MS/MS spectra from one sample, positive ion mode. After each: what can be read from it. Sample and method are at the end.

dict(title=1, precursor_mz=175.1193, precursor_charge="1+", mzs=[175.1192, 159.0765, 158.0924, 130.0978, 116.0708, 115.0868, 113.0711, 98.0601, 70.0654, 60.0561], intensities=[0.49, 0.73, 0.13, 0.15, 0.61, 0.29, 0.44, 0.13, 1.00, 0.41], assignment=["precursor", "", "C6H12N3O2+", "C5H12N3O+", "C5H10NO2+ (piece *CCCC(N)C(=O)O)", "C5H11N2O+", "C5H9N2O+", "C5H8NO+", "C4H8N+", ""])
ID: [M+H]+ of C6H14N4O2, probably Arginine, NC(N)=NCCCC(N)C(=O)O. Likely class: Carboxylic acids and derivatives. Confidence 0.90. Elutes at 14 s.
Chance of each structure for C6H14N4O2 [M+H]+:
Arginine, NC(N)=NCCCC(N)C(=O)O 0.90
something else 0.10

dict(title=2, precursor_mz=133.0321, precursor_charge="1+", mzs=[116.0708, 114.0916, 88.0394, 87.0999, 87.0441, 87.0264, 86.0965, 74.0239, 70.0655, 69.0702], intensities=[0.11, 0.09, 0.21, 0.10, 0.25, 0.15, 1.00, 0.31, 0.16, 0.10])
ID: Mass differences fit CH2O2 to 87.0264. Fragments with one fitting formula: 87.0441 C4H7O2+, 69.0702 C5H9+. Elutes at 17 s.

dict(title=3, precursor_mz=182.0816, precursor_charge="1+", mzs=[182.0817, 165.0549, 159.9693, 147.0444, 141.9590, 136.0761, 131.9746, 123.0443, 119.0494, 113.9639], intensities=[0.27, 0.39, 0.19, 0.16, 0.21, 0.89, 0.31, 0.30, 0.17, 1.00], assignment=["precursor", "C9H9O3+", "", "C9H7O2+", "", "C8H10NO+", "", "C7H7O2+", "C8H7O+", ""])
ID: Composition C9H12NO3+; not identified further. Likely class: Carboxylic acids and derivatives. Confidence 1.00. Elutes at 17 s.

dict(title=4, precursor_mz=123.0556, precursor_charge="1+", mzs=[123.0555, 100.0244, 96.0444, 95.0604, 88.0232, 81.0449, 80.0497, 79.0181, 70.0129, 56.9653], intensities=[1.00, 0.31, 0.17, 0.41, 0.34, 0.75, 0.12, 0.56, 0.10, 0.13], assignment=["precursor", "", "C5H6NO+", "C5H7N2+", "", "C4H5N2+", "C5H6N+", "C5H3O+", "", ""])
ID: Likely formula C6H6N2O ([M+H]+, ion C6H7N2O+). Confidence 0.82. Elutes at 18 s.
Chance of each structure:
2-Acetylpyrazine, CC(=O)c1cnccn1 as [M+H]+ 0.39
imidazole propionate, O=C(O)CCc1c[nH]cn1 as [M+H-H2O]+ 0.07
something else 0.54

dict(title=5, precursor_mz=204.0871, precursor_charge="1+", mzs=[144.0658, 138.0554, 130.0866, 129.1026, 126.0553, 116.0708, 84.0809, 72.0811, 70.0655, 60.0449], intensities=[0.51, 0.97, 0.57, 0.54, 0.36, 0.92, 1.00, 0.62, 0.69, 0.62], assignment=["C6H10NO3+", "C7H8NO2+", "C6H12NO2+", "", "C6H8NO2+", "C5H10NO2+", "C5H10N+", "C4H10N+", "C4H8N+", "C2H6NO+"])
ID: Likely formula C8H13NO5 ([M+H]+, ion C8H14NO5+). Confidence 0.73. Elutes at 18 s.

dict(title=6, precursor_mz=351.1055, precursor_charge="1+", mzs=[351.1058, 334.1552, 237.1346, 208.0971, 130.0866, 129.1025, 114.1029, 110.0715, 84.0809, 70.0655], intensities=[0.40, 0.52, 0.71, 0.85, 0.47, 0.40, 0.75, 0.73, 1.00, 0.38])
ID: Fragments with one fitting formula: 130.0866 C6H12NO2+, 129.1025 C6H13N2O+, 114.1029 C5H12N3+, 110.0715 C5H8N3+, 84.0809 C5H10N+, 70.0655 C4H8N+. Often a marker: 110.0715 (histidine immonium), 84.0809 (lysine or pipecolate immonium), 70.0655 (proline immonium); isomers are possible. Elutes at 19 s.

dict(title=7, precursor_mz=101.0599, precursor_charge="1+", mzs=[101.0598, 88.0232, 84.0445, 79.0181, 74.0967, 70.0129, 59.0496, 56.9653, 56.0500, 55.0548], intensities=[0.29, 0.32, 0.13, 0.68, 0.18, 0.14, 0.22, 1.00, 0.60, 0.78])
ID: Composition C5H9O2+; not identified further. This scan alone may not settle the call. Much of the strong signal is not assigned to this ion. Elutes at 17 s.

dict(title=8, precursor_mz=196.0974, precursor_charge="1+", mzs=[196.0974, 128.0458, 120.0811, 110.0603, 101.0599, 96.0445, 87.0442, 86.0350, 84.0809, 81.0337], intensities=[1.00, 0.20, 0.34, 0.27, 0.26, 0.36, 0.37, 0.22, 0.22, 0.40], assignment=["precursor", "", "C8H10N+", "C6H8NO+", "C5H9O2+", "C5H6NO+", "C4H7O2+", "", "C5H10N+", "C5H5O+"])
ID: Likely formula C10H13NO3 ([M+H]+, ion C10H14NO3+). Confidence 0.75. Elutes at 23 s.

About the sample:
Species: Homo sapiens
MS platform: Q Exactive
Preparation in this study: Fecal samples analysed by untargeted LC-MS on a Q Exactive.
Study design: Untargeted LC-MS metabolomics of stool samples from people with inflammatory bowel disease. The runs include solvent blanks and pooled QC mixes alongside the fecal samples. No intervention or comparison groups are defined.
Material: feces
Clinical group: inflammatory bowel disease
Project: IBD Stool Samples Metabolomics
Tags: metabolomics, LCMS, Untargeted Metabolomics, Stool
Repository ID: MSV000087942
